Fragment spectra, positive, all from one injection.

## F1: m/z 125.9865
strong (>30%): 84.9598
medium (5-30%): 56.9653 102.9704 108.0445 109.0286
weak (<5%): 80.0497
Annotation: Reads as calcium adduct ion (CaC3H4NO2+). Retention 84 s.

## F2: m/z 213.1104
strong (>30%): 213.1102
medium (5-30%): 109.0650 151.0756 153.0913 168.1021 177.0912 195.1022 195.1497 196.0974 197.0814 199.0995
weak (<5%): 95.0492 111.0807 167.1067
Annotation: Small ions: 111.0807 C7H11O+, 109.0650 C7H9O+. Retention 84 s.

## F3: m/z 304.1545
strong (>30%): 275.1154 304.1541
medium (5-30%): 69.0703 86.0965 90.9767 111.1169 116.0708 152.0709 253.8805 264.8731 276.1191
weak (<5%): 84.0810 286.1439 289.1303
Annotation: Tentative composition C17H22NO4+. Retention 85 s.
Possible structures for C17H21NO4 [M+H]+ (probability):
- Hydromorphinol, CN1CCC23c4c5ccc(O)c4OC2C(O)CCC3(O)C1C5 (46%)
- something else (54%)
Peak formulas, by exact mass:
- 69.0703 = C5H9+
- 84.0810 = C5H10N+
- 86.0965 = C5H12N+
- 111.1169 = C8H15+ loss of C9H7NO4
- 116.0708 = C5H10NO2+ loss of C12H12O2
- 152.0709 = C8H10NO2+ loss of C9H12O2
- 275.1154 = C15H17NO4+•
- 286.1439 = C17H20NO3+ loss of H2O
- 304.1541 = C17H22NO4+ (precursor)

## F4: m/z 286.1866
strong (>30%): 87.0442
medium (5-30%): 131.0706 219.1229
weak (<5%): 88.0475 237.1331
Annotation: Tentative composition C11H28NO7+. Retention 85 s.
Possible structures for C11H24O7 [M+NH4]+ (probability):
- COC(O)COCCOCCOCCOCCO (15%)
- something else (85%)
Peak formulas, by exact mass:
- 87.0442 = C4H7O2+ loss of C7H21NO5
- 131.0706 = C6H11O3+ loss of C5H17NO4
- 219.1229 = C10H19O5+ loss of CH9NO2
- 237.1331 = C10H21O6+ loss of CH7NO

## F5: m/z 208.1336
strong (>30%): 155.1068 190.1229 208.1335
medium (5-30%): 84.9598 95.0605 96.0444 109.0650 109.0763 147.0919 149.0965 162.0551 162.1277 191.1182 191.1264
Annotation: Tentative composition C12H18NO2+. Retention 86 s.
Peak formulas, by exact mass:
- 96.0444 = C5H6NO+ loss of C7H12O
- 109.0650 = C7H9O+ loss of C5H9NO
- 149.0965 = C10H13O+ loss of C2H5NO
- 155.1068 = C9H15O2+ loss of C3H3N
- 162.1277 = C11H16N+ loss of CH2O2
- 190.1229 = C12H16NO+ loss of H2O
- 208.1335 = C12H18NO2+ (precursor)

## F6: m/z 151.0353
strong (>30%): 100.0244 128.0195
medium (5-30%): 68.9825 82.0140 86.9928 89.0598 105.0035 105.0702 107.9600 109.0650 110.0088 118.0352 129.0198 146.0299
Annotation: Reads as magnesium adduct ion (MgC5H7N2O2+). Retention 86 s.

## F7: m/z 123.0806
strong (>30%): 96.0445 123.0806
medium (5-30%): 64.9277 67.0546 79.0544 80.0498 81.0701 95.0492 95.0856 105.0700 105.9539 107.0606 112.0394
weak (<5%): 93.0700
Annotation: Ion formula C8H11O+; adduct and structure open. Retention 86 s.

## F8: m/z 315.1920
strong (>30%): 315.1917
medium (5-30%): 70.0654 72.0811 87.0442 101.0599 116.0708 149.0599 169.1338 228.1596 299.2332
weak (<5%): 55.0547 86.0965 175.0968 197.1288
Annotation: Tentative composition C15H27N2O5+. Retention 86 s.
Peak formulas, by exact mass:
- 55.0547 = C4H7+
- 70.0654 = C4H8N+
- 72.0811 = C4H10N+
- 86.0965 = C5H12N+
- 87.0442 = C4H7O2+
- 101.0599 = C5H9O2+
- 116.0708 = C5H10NO2+ loss of C10H17NO3
- 149.0599 = C9H9O2+ loss of C6H18N2O3
- 169.1338 = C9H17N2O+ loss of C6H10O4
- 175.0968 = C8H15O4+ loss of C7H12N2O
- 197.1288 = C10H17N2O2+ loss of C5H10O3
- 228.1596 = C12H22NO3+ loss of C3H5NO2
- 315.1917 = C15H27N2O5+ (precursor)

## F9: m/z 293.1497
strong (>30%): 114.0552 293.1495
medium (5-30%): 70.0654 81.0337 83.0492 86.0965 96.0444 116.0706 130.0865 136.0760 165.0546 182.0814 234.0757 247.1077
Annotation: Tentative composition C15H21N2O4+. Retention 86 s.
Peak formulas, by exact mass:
- 70.0654 = C4H8N+
- 81.0337 = C5H5O+
- 83.0492 = C5H7O+
- 86.0965 = C5H12N+
- 96.0444 = C5H6NO+ loss of C10H15NO3
- 114.0552 = C5H8NO2+ loss of C10H13NO2
- 116.0706 = C5H10NO2+ loss of C10H11NO2
- 130.0865 = C6H12NO2+ loss of C9H9NO2
- 136.0760 = C8H10NO+ loss of C7H11NO3
- 165.0546 = C9H9O3+ loss of C6H12N2O
- 182.0814 = C9H12NO3+ loss of C6H9NO
- 234.0757 = C12H12NO4+ loss of C3H9N
- 247.1077 = C13H15N2O3+ loss of C2H6O
- 293.1495 = C15H21N2O4+ (precursor)

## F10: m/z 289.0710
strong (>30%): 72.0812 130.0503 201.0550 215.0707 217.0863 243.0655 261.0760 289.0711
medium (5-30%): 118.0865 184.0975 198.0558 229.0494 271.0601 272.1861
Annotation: Ion C15H13O6+, likely [M+H]+ of C15H12O6; structure open. Retention 87 s.
Peak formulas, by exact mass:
- 201.0550 = C12H9O3+ loss of C3H4O3
- 215.0707 = C13H11O3+ loss of C2H2O3
- 217.0863 = C13H13O3+ loss of C2O3
- 229.0494 = C13H9O4+ loss of C2H4O2
- 243.0655 = C14H11O4+ loss of CH2O2
- 261.0760 = C14H13O5+ loss of CO
- 271.0601 = C15H11O5+ loss of H2O
- 289.0711 = C15H13O6+ (precursor)

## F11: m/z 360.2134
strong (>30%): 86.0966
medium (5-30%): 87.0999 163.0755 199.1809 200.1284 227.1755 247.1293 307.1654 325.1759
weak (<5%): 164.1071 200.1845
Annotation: Tentatively Leu-Leu-Asp, CC(C)CC(N)C(=O)NC(CC(C)C)C(=O)NC(CC(=O)O)C(=O)O or a related isomer (C16H29N3O6, [M+H]+). Retention 87 s.
Possible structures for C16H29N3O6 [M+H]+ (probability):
- Leu-Leu-Asp, CC(C)CC(N)C(=O)NC(CC(C)C)C(=O)NC(CC(=O)O)C(=O)O (26%)
- Leu-Ile-Asp, CCC(C)C(NC(=O)C(N)CC(C)C)C(=O)NC(CC(=O)O)C(=O)O (7%)
- Ile-Leu-Asp, CCC(C)C(N)C(=O)NC(CC(C)C)C(=O)NC(CC(=O)O)C(=O)O (5%)
- Ile-Ile-Asp, CCC(C)C(N)C(=O)NC(C(=O)NC(CC(=O)O)C(=O)O)C(C)CC (5%)
- something else (57%)
Peak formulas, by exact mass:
- 86.0966 = C5H12N+
- 163.0755 = C10H11O2+ loss of C6H19N3O4
- 164.1071 = C10H14NO+ loss of C6H16N2O5
- 199.1809 = C11H23N2O+ loss of C5H7NO5
- 200.1284 = C10H18NO3+ loss of C6H12N2O3
- 227.1755 = C12H23N2O2+ loss of C4H7NO4
- 247.1293 = C10H19N2O5+ loss of C6H11NO
- 307.1654 = C16H23N2O4+ loss of 2 H2O + NH3
- 325.1759 = C16H25N2O5+ loss of H2O + NH3

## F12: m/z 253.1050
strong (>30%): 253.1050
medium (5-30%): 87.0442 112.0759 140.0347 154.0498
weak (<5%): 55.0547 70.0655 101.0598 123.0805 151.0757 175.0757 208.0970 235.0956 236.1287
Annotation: Precursor loses H2O to 235.0956. Small ions: 112.0759 C6H10NO+, 87.0442 C4H7O2+, 70.0655 C4H8N+, 55.0547 C4H7+. Candidate ion formulas, none certain: C7H18N4O4P+, score 0.29. Retention 88 s.

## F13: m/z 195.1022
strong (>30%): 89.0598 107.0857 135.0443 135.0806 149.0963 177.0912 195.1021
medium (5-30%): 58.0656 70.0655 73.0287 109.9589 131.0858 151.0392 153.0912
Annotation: Precursor loses H2O to 177.0912, CH2O2 to 149.0963, C2H4O2 to 135.0806, CH2O2 + H2O to 131.0858. Small ions: 131.0858 C10H11+, 107.0857 C8H11+, 89.0598 C4H9O2+, 73.0287 C3H5O2+, 70.0655 C4H8N+, 58.0656 C3H8N+. Retention 88 s.

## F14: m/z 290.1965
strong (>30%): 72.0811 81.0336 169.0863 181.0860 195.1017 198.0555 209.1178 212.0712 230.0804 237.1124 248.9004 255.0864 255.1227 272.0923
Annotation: Tentative composition C14H28NO5+. A better scan would help confirm this. Retention 88 s.

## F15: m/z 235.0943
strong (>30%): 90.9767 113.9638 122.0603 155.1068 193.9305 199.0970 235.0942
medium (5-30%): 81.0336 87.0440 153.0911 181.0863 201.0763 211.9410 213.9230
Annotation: Ion formula C11H16NaO4+; adduct and structure open. Another ion of the same compound would help confirm this. Retention 88 s.

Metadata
Source: Homo sapiens
Mass spectrometer: Q Exactive
Study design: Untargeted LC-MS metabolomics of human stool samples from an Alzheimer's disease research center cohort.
Material: stool
Dataset: U19 Stanford ADRC Samples
